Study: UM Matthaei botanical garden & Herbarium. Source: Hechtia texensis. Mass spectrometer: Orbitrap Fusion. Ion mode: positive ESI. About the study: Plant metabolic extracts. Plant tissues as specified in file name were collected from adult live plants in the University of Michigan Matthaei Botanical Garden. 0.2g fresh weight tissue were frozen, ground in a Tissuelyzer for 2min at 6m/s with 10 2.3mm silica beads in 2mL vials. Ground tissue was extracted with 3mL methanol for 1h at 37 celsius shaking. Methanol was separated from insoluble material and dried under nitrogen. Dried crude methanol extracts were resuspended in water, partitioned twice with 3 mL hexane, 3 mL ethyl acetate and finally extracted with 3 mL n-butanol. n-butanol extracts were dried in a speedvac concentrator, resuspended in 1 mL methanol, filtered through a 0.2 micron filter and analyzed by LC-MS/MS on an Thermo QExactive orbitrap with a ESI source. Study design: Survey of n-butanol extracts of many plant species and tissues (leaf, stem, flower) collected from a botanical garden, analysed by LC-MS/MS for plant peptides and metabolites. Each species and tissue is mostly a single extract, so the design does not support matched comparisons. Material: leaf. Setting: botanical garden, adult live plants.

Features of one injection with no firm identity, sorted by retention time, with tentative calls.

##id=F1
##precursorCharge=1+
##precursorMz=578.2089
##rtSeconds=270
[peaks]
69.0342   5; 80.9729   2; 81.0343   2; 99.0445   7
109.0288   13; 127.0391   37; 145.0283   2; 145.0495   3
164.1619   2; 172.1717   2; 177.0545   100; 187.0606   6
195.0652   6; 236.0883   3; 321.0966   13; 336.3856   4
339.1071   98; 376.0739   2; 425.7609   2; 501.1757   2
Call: Tentatively COc1cc(C=CC(=O)OCC2OC(CO)(OC3OC(COC(C)=O)C(O)C(O)C3O)C(O)C2O)ccc1O or a related isomer (C24H32O15, [M+NH4]+). Likely class: Cinnamic acids and derivatives.
Possible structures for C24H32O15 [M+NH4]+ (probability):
- COc1cc(C=CC(=O)OCC2OC(CO)(OC3OC(COC(C)=O)C(O)C(O)C3O)C(O)C2O)ccc1O 0.23
- something else 0.77
Assigned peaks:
- 339.1071 C16H19O8+
- 321.0966 C16H17O7+
- 195.0652 C10H11O4+
- 187.0606 C8H11O5+
- 177.0545 C10H9O3+
- 127.0391 C6H7O3+
- 109.0288 C6H5O2+
- 99.0445 C5H7O2+
- 69.0342 C4H5O+

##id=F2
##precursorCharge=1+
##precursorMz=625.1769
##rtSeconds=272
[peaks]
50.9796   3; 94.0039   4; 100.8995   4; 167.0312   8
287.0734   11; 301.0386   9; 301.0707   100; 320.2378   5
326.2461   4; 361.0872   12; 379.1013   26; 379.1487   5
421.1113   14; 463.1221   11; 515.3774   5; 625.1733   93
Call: Best ion formula, uncertain: C28H33O16+.
Assigned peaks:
- 625.1733 C28H33O16+ precursor
- 463.1221 C22H23O11+
- 421.1113 C20H21O10+
- 379.1013 C18H19O9+
- 301.0707 C16H13O6+

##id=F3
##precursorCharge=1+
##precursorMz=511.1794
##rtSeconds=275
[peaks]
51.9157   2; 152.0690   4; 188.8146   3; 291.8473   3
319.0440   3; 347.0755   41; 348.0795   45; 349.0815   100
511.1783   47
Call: The ion is C22H32NaO12+. A better scan would help confirm this.

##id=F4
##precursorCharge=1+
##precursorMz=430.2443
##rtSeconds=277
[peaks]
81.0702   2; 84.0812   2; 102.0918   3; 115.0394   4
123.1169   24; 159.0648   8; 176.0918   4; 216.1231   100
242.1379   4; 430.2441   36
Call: Likely COC(=O)CCC(=O)OCCN1C(C)(C)CC(OC(=O)CCC(=O)OC)CC1(C)C (C21H35NO8, [M+H]+). Likely class: Carboxylic acids and derivatives.
Possible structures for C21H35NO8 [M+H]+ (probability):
- COC(=O)CCC(=O)OCCN1C(C)(C)CC(OC(=O)CCC(=O)OC)CC1(C)C 0.77
- something else 0.23
Assigned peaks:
- 430.2441 C21H36NO8+ precursor
- 216.1231 C10H18NO4+
- 159.0648 C7H11O4+ (*CCOC(=O)CCC(=O)OC)
- 123.1169 C9H15+

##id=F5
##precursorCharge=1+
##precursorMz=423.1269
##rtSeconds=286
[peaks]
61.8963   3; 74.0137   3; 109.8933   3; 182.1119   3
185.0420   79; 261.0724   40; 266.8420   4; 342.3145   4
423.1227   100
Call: Formula candidates: C24H23O5S+, score 0.21.

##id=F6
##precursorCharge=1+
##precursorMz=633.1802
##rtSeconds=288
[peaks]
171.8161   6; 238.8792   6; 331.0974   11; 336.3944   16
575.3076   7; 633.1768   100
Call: Best ion formula, uncertain: C28H34NaO15+.

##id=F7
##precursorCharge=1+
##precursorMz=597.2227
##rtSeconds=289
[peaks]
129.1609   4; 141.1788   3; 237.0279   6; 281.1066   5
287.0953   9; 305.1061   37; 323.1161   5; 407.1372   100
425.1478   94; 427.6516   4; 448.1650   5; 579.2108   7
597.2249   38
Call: Formula candidates: C34H33N2O8+, score 0.24.

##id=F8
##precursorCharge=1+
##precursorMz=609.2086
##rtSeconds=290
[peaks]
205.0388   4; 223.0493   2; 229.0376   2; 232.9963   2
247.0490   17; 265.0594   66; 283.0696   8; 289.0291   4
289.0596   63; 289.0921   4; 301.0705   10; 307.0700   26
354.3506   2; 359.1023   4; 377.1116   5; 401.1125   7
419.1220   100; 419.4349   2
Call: Best ion formula, uncertain: C29H35O14+. The selected precursor is its M+2 isotope peak.

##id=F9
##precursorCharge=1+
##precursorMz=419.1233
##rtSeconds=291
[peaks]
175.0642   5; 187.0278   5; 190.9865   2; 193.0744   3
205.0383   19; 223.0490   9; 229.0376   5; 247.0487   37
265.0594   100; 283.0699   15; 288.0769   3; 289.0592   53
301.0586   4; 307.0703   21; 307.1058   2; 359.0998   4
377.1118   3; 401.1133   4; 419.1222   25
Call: Likely metal adduct ion.

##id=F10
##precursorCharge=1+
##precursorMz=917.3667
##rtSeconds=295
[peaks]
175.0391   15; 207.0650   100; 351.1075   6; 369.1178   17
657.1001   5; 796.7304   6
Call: Likely formula C21H30O11 ([2M+H]+, ion C42H61O22+). This ion alone may not settle the call.
Assigned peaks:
- 369.1178 C17H21O9+
- 351.1075 C17H19O8+
- 207.0650 C11H11O4+
- 175.0391 C10H7O3+

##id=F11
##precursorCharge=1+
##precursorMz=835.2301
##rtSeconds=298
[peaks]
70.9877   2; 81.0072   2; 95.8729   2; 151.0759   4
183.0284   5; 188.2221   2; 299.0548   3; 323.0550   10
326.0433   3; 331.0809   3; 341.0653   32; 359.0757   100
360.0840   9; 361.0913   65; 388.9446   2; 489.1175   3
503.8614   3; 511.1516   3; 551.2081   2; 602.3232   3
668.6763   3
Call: Best ion formula, uncertain: C38H43O21+. This ion alone may not settle the call.
Assigned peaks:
- 361.0913 C18H17O8+
- 359.0757 C18H15O8+
- 341.0653 C18H13O7+
- 323.0550 C18H11O6+
- 183.0284 C8H7O5+

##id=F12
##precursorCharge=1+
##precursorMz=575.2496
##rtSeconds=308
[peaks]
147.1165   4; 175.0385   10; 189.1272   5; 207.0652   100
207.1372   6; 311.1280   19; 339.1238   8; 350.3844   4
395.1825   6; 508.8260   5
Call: Best ion formula, uncertain: C30H39O11+.
Assigned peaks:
- 339.1238 C20H19O5+
- 311.1280 C19H19O4+
- 207.1372 C13H19O2+
- 207.0652 C11H11O4+
- 189.1272 C13H17O+
- 175.0385 C10H7O3+
- 147.1165 C11H15+

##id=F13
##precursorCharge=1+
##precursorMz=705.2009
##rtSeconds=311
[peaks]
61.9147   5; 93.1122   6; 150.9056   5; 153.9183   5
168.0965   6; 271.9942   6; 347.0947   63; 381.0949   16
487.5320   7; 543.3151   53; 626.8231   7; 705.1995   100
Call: Best ion formula, uncertain: C31H38NaO17+.
Assigned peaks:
- 705.1995 C31H38NaO17+ precursor
- 381.0949 C19H18NaO7+
- 347.0947 C12H20NaO10+

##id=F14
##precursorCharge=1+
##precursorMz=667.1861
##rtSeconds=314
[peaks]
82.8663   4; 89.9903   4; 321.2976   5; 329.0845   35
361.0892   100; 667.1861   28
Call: Best ion formula, uncertain: C28H36NaO17+.
Assigned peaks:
- 667.1861 C28H36NaO17+ precursor
- 361.0892 C16H18NaO8+
- 329.0845 C12H18NaO9+

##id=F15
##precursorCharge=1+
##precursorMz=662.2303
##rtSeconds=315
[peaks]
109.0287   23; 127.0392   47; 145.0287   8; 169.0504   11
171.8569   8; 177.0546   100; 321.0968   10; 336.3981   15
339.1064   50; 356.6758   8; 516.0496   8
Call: Tentatively COc1cc(C=CC(=O)OC2C(O)C(CO)OC2(COC(C)=O)OC2OC(COC(C)=O)C(O)C(O)C2OC(C)=O)ccc1O or a related isomer (C28H36O17, [M+NH4]+). Likely class: Carboxylic acids and derivatives.
Assigned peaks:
- 339.1064 C16H19O8+
- 321.0968 C16H17O7+
- 177.0546 C10H9O3+
- 169.0504 C8H9O4+
- 145.0287 C9H5O2+
- 127.0392 C6H7O3+
- 109.0287 C6H5O2+
